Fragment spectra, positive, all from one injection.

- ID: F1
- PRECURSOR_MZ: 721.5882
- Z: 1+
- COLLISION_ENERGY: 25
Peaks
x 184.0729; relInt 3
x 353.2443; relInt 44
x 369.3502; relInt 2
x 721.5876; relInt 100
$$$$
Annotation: A weak lead: CE 22:5, C49H78O2, [M+Na]+. Retention 1045 s.
Peak assignments: m/z 353.2443 C22H34NaO2+ | m/z 721.5876 C49H78NaO2+ (precursor)

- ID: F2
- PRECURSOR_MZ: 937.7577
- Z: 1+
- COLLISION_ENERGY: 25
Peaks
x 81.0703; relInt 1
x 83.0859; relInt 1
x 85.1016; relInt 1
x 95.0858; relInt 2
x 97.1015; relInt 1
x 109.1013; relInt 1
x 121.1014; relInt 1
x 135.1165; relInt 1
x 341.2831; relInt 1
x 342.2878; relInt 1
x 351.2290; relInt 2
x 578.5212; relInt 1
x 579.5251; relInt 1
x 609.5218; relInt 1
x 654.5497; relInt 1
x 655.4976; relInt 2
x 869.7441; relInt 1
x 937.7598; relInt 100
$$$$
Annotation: Tentative composition C58H106KO6+. This ion alone may not settle the call. Retention 1045 s.
Peak assignments: m/z 81.0703 C6H9+ | m/z 83.0859 C6H11+ | m/z 85.1016 C6H13+ | m/z 95.0858 C7H11+ | m/z 97.1015 C7H13+ | m/z 109.1013 C8H13+ | m/z 121.1014 C9H13+ | m/z 135.1165 C10H15+ | m/z 341.2831 C24H37O+ | m/z 351.2290 C19H36KO3+ | m/z 579.5251 C39H72K+ | m/z 609.5218 C36H74KO4+ | m/z 937.7598 C58H106KO6+ (precursor)

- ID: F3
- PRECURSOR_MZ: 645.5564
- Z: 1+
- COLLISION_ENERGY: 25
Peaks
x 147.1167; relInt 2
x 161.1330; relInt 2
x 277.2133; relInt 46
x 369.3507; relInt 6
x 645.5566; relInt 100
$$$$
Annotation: A weak lead: CE 16:1, C43H74O2, [M+Na]+. Retention 1046 s.
Peak assignments: m/z 147.1167 C11H15+ | m/z 161.1330 C12H17+ | m/z 277.2133 C16H30NaO2+ | m/z 369.3507 C27H45+ | m/z 645.5566 C43H74NaO2+ (precursor)

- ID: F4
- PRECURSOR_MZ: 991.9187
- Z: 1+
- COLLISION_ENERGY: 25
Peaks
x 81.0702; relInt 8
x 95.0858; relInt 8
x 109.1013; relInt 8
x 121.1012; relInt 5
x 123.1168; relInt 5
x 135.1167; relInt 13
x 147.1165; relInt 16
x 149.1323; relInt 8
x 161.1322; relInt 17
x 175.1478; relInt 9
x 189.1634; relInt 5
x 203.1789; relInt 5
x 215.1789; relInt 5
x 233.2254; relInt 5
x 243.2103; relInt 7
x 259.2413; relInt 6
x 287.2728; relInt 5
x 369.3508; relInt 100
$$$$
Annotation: Small ions: 161.1322 C12H17+, 149.1323 C11H17+, 147.1165 C11H15+, 135.1167 C10H15+, 123.1168 C9H15+, 109.1013 C8H13+, 95.0858 C7H11+, 81.0702 C6H9+. No confident formula. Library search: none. Retention 1046 s.

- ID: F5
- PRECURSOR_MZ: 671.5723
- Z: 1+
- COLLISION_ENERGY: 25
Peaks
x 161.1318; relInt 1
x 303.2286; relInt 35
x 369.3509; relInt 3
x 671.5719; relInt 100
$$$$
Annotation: Ion formula C45H76NaO2+; adduct and structure open. Retention 1047 s.

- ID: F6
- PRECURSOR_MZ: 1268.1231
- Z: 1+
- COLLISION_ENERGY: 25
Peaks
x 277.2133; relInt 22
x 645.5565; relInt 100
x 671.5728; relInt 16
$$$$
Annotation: Tentative composition C86H148NaO4+. Much of the strong signal is not assigned to this ion. Retention 1047 s.

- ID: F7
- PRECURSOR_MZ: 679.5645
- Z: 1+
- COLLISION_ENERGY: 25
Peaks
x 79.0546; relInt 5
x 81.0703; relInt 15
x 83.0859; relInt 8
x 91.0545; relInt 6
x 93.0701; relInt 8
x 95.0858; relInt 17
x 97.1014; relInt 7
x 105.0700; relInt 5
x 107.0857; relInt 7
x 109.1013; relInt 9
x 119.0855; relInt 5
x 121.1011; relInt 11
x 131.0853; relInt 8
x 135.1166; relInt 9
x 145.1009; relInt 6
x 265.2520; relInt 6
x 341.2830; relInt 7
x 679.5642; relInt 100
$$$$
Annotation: C45H75O4+; most likely C45H76O5 as [M+H-H2O]+. No structure assigned. Retention 1048 s.
Peak assignments: m/z 79.0546 C6H7+ | m/z 81.0703 C6H9+ | m/z 83.0859 C6H11+ | m/z 91.0545 C7H7+ | m/z 93.0701 C7H9+ | m/z 95.0858 C7H11+ | m/z 97.1014 C7H13+ | m/z 105.0700 C8H9+ | m/z 107.0857 C8H11+ | m/z 109.1013 C8H13+ | m/z 119.0855 C9H11+ | m/z 121.1011 C9H13+ | m/z 131.0853 C10H11+ | m/z 135.1166 C10H15+ | m/z 145.1009 C11H13+ | m/z 265.2520 C18H33O+ | m/z 679.5642 C45H75O4+ (precursor)

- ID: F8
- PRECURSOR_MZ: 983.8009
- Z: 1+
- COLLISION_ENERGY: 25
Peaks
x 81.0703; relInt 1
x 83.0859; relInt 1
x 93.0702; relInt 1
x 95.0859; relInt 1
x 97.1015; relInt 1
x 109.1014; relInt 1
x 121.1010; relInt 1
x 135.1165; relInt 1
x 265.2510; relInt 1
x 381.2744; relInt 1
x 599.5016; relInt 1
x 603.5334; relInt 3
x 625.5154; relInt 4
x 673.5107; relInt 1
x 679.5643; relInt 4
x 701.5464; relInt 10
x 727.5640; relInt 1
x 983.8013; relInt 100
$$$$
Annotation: Tentative composition C63H108NaO6+. Retention 1048 s.
Peak assignments: m/z 81.0703 C6H9+ | m/z 83.0859 C6H11+ | m/z 93.0702 C7H9+ | m/z 95.0859 C7H11+ | m/z 97.1015 C7H13+ | m/z 109.1014 C8H13+ | m/z 121.1010 C9H13+ | m/z 135.1165 C10H15+ | m/z 265.2510 C16H34NaO+ | m/z 599.5016 C37H68NaO4+ | m/z 625.5154 C39H70NaO4+ | m/z 701.5464 C45H74NaO4+ | m/z 727.5640 C47H76NaO4+ | m/z 983.8013 C63H108NaO6+ (precursor)

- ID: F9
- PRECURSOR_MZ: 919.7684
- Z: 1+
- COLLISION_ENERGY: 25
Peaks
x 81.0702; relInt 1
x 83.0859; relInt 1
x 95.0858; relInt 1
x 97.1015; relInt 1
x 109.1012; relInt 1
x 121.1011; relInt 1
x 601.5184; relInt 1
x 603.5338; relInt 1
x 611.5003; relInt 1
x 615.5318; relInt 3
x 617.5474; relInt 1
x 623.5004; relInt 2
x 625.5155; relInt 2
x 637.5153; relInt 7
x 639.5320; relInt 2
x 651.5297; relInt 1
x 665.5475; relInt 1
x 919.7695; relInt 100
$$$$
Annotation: Tentative composition C58H104NaO6+. Retention 1048 s.
Peak assignments: m/z 81.0702 C6H9+ | m/z 83.0859 C6H11+ | m/z 95.0858 C7H11+ | m/z 97.1015 C7H13+ | m/z 109.1012 C8H13+ | m/z 121.1011 C9H13+ | m/z 611.5003 C38H68NaO4+ | m/z 615.5318 C38H72NaO4+ | m/z 617.5474 C38H74NaO4+ | m/z 623.5004 C39H68NaO4+ | m/z 625.5155 C39H70NaO4+ | m/z 637.5153 C40H70NaO4+ | m/z 639.5320 C40H72NaO4+ | m/z 665.5475 C42H74NaO4+ | m/z 919.7695 C58H104NaO6+ (precursor)

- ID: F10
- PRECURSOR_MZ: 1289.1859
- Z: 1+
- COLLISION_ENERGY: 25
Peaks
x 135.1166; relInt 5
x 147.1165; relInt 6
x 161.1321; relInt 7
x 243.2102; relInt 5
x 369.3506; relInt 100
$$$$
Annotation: Small ions: 161.1321 C12H17+, 147.1165 C11H15+, 135.1166 C10H15+. No confident formula. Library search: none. Retention 1049 s.

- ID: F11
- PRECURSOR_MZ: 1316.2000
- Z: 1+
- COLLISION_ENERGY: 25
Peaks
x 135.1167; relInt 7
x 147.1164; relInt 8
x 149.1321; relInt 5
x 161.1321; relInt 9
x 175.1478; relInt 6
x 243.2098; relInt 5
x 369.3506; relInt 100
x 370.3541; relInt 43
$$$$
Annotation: Small ions: 161.1321 C12H17+, 135.1167 C10H15+. No confident formula. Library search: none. Retention 1049 s.

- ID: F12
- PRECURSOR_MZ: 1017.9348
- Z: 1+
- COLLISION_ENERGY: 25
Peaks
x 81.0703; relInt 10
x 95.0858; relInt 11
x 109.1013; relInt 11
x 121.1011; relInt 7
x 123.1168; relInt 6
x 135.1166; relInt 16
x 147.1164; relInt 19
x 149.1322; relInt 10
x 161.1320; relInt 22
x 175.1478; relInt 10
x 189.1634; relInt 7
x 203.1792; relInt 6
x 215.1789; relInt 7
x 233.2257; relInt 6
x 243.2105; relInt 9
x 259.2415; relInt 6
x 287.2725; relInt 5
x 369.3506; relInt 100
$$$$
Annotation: Small ions: 149.1322 C11H17+, 147.1164 C11H15+, 135.1166 C10H15+, 123.1168 C9H15+, 121.1011 C9H13+, 109.1013 C8H13+, 95.0858 C7H11+, 81.0703 C6H9+. No confident formula. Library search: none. Retention 1049 s.

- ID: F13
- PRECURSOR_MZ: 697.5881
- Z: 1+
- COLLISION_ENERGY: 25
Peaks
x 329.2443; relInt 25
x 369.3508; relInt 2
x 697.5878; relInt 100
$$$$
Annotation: C47H78NaO2+; most likely C47H78O2 as [M+Na]+. No structure assigned. Class: Steroids and steroid derivatives. Retention 1049 s.
Peak assignments: m/z 329.2443 C20H34NaO2+ | m/z 369.3508 C27H45+ | m/z 697.5878 C47H78NaO2+ (precursor)

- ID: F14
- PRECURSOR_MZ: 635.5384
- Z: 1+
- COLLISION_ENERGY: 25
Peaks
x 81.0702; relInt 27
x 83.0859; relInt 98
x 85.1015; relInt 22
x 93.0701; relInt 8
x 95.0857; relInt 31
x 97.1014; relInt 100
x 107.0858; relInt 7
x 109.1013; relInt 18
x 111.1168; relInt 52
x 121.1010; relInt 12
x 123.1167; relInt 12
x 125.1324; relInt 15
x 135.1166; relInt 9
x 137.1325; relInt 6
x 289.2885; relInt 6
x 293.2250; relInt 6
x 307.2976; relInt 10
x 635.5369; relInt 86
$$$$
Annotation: Tentative composition C43H71O3+. Retention 1050 s.
Peak assignments: m/z 81.0702 C6H9+ | m/z 83.0859 C6H11+ | m/z 85.1015 C6H13+ | m/z 93.0701 C7H9+ | m/z 95.0857 C7H11+ | m/z 97.1014 C7H13+ | m/z 107.0858 C8H11+ | m/z 109.1013 C8H13+ | m/z 111.1168 C8H15+ | m/z 121.1010 C9H13+ | m/z 123.1167 C9H15+ | m/z 125.1324 C9H17+ | m/z 135.1166 C10H15+ | m/z 137.1325 C10H17+ | m/z 289.2885 C21H37+ | m/z 635.5369 C43H71O3+ (precursor)

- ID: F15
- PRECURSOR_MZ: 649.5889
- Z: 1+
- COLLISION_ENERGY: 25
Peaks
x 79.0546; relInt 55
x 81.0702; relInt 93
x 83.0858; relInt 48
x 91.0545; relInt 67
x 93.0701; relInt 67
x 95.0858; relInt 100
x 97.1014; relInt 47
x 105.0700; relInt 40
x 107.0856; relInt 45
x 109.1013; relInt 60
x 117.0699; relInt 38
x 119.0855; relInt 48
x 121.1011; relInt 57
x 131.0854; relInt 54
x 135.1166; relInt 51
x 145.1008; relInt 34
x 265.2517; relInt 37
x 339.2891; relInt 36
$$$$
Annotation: Ranked ion formulas (unconfirmed): C45H77O2+ (91% of fragment height). Top candidate: [M+H]+ of C45H76O2. Under C45H77O2+: peaks explained: 145.1008 C11H13+, 135.1166 C10H15+, 131.0854 C10H11+, 121.1011 C9H13+, 119.0855 C9H11+, 117.0699 C9H9+, 109.1013 C8H13+, 107.0856 C8H11+, 105.0700 C8H9+, 97.1014 C7H13+, 95.0858 C7H11+, 93.0701 C7H9+, 91.0545 C7H7+, 83.0858 C6H11+, 81.0702 C6H9+, 79.0546 C6H7+. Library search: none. The spectrum may be mixed. Retention 1050 s.

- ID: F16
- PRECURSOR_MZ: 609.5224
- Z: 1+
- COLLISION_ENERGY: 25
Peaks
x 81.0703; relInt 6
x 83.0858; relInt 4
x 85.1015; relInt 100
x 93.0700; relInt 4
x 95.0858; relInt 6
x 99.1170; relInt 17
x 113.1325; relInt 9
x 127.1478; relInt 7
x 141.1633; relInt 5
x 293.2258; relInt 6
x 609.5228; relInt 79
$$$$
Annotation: Tentative composition C41H69O3+. This ion alone may not settle the call. Retention 1050 s.
Peak assignments: m/z 81.0703 C6H9+ | m/z 83.0858 C6H11+ | m/z 85.1015 C6H13+ | m/z 93.0700 C7H9+ | m/z 95.0858 C7H11+ | m/z 99.1170 C7H15+ | m/z 113.1325 C8H17+ | m/z 127.1478 C9H19+ | m/z 141.1633 C10H21+ | m/z 293.2258 C22H29+ | m/z 609.5228 C41H69O3+ (precursor)

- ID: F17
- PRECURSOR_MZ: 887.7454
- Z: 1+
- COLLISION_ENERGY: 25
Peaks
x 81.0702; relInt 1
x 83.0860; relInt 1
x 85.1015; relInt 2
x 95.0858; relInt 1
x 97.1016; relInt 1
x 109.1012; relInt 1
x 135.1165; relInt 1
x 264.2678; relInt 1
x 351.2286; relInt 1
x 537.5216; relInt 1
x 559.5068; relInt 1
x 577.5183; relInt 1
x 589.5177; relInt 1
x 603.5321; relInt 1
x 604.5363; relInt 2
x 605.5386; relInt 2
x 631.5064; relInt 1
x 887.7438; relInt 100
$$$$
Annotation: Tentative composition C57H100NaO5+. This ion alone may not settle the call. Retention 1051 s.
Peak assignments: m/z 81.0702 C6H9+ | m/z 83.0860 C6H11+ | m/z 85.1015 C6H13+ | m/z 95.0858 C7H11+ | m/z 97.1016 C7H13+ | m/z 109.1012 C8H13+ | m/z 135.1165 C10H15+ | m/z 351.2286 C22H32NaO2+ | m/z 559.5068 C35H68NaO3+ | m/z 603.5321 C37H72NaO4+ | m/z 631.5064 C41H68NaO3+ | m/z 887.7438 C57H100NaO5+ (precursor)

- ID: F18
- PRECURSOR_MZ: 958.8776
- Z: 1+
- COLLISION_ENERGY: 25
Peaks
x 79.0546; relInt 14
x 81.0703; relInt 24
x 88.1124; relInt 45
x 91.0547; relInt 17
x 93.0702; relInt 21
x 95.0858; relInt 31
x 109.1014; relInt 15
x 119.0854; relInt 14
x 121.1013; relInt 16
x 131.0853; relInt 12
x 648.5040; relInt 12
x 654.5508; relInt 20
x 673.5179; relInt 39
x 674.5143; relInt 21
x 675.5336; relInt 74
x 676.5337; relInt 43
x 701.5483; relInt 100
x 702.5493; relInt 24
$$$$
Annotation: Tentative composition C61H116NO6+. The spectrum may be mixed. Retention 1051 s.

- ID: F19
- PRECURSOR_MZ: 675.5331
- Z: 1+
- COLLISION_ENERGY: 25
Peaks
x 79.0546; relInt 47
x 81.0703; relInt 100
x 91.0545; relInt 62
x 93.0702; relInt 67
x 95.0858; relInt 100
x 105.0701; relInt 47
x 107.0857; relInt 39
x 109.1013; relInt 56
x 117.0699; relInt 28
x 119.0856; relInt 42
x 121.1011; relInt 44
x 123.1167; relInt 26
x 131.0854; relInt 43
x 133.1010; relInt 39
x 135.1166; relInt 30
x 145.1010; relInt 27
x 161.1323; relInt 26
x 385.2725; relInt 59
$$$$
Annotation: Tentative composition C43H72NaO4+. Retention 1051 s.
Peak assignments: m/z 79.0546 C6H7+ | m/z 81.0703 C6H9+ | m/z 91.0545 C7H7+ | m/z 93.0702 C7H9+ | m/z 95.0858 C7H11+ | m/z 105.0701 C8H9+ | m/z 107.0857 C8H11+ | m/z 109.1013 C8H13+ | m/z 117.0699 C9H9+ | m/z 119.0856 C9H11+ | m/z 121.1011 C9H13+ | m/z 123.1167 C9H15+ | m/z 131.0854 C10H11+ | m/z 133.1010 C10H13+ | m/z 135.1166 C10H15+ | m/z 145.1010 C11H13+ | m/z 161.1323 C12H17+ | m/z 385.2725 C23H38NaO3+

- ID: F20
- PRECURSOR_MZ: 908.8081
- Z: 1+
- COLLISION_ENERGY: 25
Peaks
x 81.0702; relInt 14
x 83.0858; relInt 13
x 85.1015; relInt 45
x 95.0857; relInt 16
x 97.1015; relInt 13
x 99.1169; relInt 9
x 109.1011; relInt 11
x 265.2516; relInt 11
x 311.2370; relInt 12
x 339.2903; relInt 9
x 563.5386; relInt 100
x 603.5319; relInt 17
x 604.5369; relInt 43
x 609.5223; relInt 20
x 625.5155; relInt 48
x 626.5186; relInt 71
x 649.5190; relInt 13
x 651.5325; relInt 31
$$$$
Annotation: Small ions: 109.1011 C8H13+, 99.1169 C7H15+, 97.1015 C7H13+, 95.0857 C7H11+, 85.1015 C6H13+, 83.0858 C6H11+, 81.0702 C6H9+. No confident formula. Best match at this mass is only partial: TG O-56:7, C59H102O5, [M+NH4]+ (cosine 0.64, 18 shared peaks). Retention 1051 s.

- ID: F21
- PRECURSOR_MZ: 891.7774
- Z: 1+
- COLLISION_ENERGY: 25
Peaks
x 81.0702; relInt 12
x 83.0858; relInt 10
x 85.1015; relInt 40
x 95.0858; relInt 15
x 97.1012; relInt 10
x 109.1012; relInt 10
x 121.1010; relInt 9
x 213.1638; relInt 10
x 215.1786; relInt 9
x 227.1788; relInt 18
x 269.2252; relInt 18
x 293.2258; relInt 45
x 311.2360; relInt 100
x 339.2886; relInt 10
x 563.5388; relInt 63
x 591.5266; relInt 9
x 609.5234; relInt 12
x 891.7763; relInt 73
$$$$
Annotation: Small ions: 121.1010 C9H13+, 109.1012 C8H13+, 97.1012 C7H13+, 95.0858 C7H11+, 85.1015 C6H13+, 83.0858 C6H11+, 81.0702 C6H9+. No confident formula. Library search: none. Retention 1051 s.

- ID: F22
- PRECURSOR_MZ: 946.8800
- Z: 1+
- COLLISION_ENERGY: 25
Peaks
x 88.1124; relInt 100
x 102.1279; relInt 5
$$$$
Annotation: Tentative composition C60H116NO6+. This scan alone may not settle the call. Retention 1051 s.

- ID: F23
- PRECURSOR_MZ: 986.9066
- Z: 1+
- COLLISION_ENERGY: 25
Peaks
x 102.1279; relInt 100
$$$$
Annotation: Tentative composition C63H120NO6+. Class: Glycerolipids. Retention 1052 s.

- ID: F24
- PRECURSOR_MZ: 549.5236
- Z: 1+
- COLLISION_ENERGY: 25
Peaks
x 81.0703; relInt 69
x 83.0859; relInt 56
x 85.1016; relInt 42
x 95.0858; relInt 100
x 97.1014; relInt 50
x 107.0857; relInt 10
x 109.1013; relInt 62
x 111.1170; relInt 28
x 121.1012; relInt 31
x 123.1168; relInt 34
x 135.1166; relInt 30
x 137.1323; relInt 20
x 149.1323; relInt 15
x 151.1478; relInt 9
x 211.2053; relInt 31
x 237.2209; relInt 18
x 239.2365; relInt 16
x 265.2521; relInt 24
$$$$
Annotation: Ranked ion formulas (unconfirmed): C36H69O3+ (100% of fragment height). Under C36H69O3+: fragments: 265.2521 C18H33O+, 239.2365 C16H31O+, 237.2209 C16H29O+, 211.2053 C14H27O+, 151.1478 C11H19+, 149.1323 C11H17+, 137.1323 C10H17+, 135.1166 C10H15+, 123.1168 C9H15+, 121.1012 C9H13+, 111.1170 C8H15+, 109.1013 C8H13+, 107.0857 C8H11+, 97.1014 C7H13+, 95.0858 C7H11+, 85.1016 C6H13+, 83.0859 C6H11+, 81.0703 C6H9+. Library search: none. The spectrum may be mixed. Retention 1052 s.

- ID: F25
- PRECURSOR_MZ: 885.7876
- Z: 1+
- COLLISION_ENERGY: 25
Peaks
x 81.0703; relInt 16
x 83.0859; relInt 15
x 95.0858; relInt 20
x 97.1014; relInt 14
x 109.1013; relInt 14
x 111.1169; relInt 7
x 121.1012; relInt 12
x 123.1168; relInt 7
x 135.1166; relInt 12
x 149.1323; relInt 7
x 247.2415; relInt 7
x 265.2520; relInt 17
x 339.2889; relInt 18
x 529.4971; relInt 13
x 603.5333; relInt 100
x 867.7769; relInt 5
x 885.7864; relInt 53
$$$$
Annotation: C57H105O6+; most likely C57H104O6 as [M+H]+. No structure assigned. Class: Glycerolipids. Retention 1053 s.
Peak assignments: m/z 81.0703 C6H9+ | m/z 83.0859 C6H11+ | m/z 95.0858 C7H11+ | m/z 97.1014 C7H13+ | m/z 109.1013 C8H13+ | m/z 111.1169 C8H15+ | m/z 121.1012 C9H13+ | m/z 123.1168 C9H15+ | m/z 135.1166 C10H15+ | m/z 149.1323 C11H17+ | m/z 247.2415 C18H31+ | m/z 265.2520 C18H33O+ | m/z 339.2889 C21H39O3+ | m/z 529.4971 C36H65O2+ | m/z 603.5333 C39H71O4+ | m/z 885.7864 C57H105O6+ (precursor)

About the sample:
Organism: Homo sapiens
MS platform: ABI Sciex 6600 TripleTOF
Strain: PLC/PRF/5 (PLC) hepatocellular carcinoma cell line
Genotype: circLARP2 knockout
Material: Cultured cells
Sample: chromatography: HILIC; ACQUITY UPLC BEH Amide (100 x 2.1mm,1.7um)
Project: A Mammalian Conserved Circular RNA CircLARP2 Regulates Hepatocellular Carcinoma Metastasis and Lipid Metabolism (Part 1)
